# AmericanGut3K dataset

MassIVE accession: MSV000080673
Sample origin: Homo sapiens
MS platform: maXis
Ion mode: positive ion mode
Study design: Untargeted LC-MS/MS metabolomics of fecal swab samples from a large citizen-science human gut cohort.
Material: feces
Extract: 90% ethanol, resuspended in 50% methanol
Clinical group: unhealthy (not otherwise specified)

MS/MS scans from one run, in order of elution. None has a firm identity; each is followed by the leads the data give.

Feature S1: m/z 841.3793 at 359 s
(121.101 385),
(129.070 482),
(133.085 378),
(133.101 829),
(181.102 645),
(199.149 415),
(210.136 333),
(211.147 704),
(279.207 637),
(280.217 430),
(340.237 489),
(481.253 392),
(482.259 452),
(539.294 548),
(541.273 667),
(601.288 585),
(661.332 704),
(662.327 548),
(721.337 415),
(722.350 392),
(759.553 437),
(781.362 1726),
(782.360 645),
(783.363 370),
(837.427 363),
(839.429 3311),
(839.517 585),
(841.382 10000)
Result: Tentative composition C41H54N8NaO10+. A better scan would help confirm this. (p = 0.70)

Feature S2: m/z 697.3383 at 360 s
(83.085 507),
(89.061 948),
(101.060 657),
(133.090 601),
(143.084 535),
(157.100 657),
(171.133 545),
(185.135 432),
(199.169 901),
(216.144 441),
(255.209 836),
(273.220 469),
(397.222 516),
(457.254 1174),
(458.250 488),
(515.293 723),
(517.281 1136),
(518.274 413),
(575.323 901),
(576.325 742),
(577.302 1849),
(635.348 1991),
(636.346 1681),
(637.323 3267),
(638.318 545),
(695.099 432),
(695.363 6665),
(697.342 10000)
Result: Tentative composition C33H54NaO14+. A better scan would help confirm this. (p = 0.80)

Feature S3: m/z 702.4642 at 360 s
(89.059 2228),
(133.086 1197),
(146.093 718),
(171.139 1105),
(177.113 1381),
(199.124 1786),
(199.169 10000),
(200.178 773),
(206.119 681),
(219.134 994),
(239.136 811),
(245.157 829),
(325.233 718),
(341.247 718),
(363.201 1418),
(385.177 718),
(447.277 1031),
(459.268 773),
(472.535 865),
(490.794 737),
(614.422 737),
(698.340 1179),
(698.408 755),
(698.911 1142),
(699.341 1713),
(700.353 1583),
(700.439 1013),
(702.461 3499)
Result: Tentative composition C33H68NO14+. A better scan would help confirm this. (p = 0.73)

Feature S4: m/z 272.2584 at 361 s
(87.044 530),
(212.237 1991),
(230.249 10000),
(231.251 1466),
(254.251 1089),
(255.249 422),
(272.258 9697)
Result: Neutral losses: C2H4O2 to 212.237. Ion formula C16H34NO2+; adduct and structure open. A better scan would help confirm this. (p = 0.96).
Structure candidates for C16H33NO2 [M+H]+, most likely first: N-dodecyl-N-(2-hydroxyethyl)acetamide, CCCCCCCCCCCCN(CCO)C(C)=O: 0.13 | 3-dehydrohexadecasphinganine, CCCCCCCCCCCCCC(=O)C(N)CO: 0.03 | something else: 0.84

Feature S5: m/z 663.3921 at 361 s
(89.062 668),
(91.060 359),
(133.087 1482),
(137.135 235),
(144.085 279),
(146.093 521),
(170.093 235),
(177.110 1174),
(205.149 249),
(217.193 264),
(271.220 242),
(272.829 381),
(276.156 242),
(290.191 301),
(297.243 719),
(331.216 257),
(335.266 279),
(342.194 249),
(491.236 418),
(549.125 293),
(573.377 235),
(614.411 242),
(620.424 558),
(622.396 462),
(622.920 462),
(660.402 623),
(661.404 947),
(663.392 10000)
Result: Tentative composition C33H59O13+. A better scan would help confirm this.

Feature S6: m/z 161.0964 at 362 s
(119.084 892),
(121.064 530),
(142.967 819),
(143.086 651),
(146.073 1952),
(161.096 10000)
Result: Neutral losses: H2O to 143.086. C11H13O+; most likely C11H12O as [M+H]+. No structure assigned. (p = 0.89).
Structure candidates for C11H12O [M+H]+, most likely first: 8a-methyl-2,3-dihydroazulen-1-one, CC12C=CC=CC=C1CCC2=O: 0.26 | 1,7-dimethyl-2-oxatricyclo[4.3.1.03,7]deca-3,5,8-triene, CC12C=CC3(C)C(=CC=C3O1)C2: 0.12 | 6-Methoxy-1,2-dihydronaphthalene, COc1ccc2c(c1)C=CCC2: 0.07 | something else: 0.55

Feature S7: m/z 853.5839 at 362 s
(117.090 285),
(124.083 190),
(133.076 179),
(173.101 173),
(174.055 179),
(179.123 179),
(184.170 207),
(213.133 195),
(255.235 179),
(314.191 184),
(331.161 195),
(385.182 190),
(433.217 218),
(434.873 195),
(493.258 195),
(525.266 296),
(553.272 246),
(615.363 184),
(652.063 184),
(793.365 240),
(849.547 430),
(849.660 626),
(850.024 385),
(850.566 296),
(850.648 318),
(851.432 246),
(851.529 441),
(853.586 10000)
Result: Tentative composition C42H86NaO15+. Another ion of the same compound would help confirm this.

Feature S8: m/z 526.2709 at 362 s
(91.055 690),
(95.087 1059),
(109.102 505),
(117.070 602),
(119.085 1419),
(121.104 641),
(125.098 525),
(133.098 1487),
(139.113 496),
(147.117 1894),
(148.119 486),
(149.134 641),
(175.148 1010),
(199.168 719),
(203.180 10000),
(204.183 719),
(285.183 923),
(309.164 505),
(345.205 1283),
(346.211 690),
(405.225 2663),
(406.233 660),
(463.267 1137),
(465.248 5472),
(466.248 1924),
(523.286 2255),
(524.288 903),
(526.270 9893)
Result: Neutral losses: C2H4O2 to 466.248. Low-mass fragments fit 147.117 C11H15+, 119.085 C9H11+, 117.070 C9H9+, 109.102 C8H13+. No confident formula. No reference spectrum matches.

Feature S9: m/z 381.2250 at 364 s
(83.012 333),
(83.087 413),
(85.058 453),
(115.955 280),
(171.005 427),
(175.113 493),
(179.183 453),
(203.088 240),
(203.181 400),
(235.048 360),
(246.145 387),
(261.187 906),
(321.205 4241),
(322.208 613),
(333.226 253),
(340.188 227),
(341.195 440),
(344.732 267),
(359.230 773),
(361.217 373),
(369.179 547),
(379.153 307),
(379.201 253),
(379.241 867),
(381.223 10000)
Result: Neutral losses: C2H4O2 to 321.205. Tentative composition C19H34NaO6+. A better scan would help confirm this.

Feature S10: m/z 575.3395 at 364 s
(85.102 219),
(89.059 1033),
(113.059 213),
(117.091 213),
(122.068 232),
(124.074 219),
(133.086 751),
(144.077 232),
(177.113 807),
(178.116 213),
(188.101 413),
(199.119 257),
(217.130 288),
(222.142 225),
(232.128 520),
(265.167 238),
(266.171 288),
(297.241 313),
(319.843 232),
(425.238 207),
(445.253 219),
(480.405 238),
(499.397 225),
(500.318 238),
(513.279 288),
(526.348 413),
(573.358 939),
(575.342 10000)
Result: Tentative composition C29H51O11+. A better scan would help confirm this.

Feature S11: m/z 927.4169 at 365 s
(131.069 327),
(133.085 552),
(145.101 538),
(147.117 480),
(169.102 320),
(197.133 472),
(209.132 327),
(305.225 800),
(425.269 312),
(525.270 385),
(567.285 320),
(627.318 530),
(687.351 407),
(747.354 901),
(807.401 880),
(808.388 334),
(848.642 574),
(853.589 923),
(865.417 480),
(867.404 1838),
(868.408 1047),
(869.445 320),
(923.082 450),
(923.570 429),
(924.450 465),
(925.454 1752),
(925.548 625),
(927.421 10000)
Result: Neutral losses: C6H12O6 to 747.354. Low-mass fragments fit 147.117 C11H15+, 145.101 C11H13+. No confident formula. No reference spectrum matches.

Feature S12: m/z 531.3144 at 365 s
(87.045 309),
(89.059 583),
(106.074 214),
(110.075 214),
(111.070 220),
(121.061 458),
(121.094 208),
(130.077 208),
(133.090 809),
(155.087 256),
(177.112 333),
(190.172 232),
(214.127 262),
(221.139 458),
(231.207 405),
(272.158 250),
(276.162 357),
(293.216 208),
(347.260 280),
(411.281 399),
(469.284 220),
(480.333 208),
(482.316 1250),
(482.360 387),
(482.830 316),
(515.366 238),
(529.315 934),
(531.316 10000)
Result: Low-mass fragments fit 89.059 C4H9O2+, 87.045 C4H7O2+. No confident formula. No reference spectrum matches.

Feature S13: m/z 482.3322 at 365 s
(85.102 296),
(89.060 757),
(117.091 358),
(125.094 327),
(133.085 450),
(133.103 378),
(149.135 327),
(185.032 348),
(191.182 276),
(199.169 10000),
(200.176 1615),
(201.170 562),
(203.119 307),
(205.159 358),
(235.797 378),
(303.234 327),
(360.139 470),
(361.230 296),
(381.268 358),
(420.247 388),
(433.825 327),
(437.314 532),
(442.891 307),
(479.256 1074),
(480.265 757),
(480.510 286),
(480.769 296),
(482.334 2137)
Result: Tentative composition C23H48NO9+. This spectrum alone may not be enough to confirm it. (p = 0.64)

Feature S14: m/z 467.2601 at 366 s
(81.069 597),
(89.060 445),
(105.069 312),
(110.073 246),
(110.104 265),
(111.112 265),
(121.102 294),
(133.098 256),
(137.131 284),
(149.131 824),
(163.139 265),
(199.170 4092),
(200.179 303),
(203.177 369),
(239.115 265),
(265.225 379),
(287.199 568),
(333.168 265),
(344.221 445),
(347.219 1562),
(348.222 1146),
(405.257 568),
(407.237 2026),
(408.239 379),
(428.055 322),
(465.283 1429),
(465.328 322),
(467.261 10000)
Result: Neutral losses: C2H4O2 to 407.237. C23H40NaO8+; most likely C23H40O8 as [M+Na]+. No structure assigned. (p = 0.79)

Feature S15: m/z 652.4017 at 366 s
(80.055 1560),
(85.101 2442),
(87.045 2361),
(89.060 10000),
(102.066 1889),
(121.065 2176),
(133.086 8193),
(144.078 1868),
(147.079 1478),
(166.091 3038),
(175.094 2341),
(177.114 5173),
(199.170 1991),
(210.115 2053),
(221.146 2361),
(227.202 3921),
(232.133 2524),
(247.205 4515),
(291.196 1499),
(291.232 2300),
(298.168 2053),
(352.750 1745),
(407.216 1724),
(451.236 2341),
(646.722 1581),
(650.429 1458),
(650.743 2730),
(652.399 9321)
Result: Tentative composition C35H58NO10+. This spectrum alone may not be enough to confirm it. (p = 0.63)
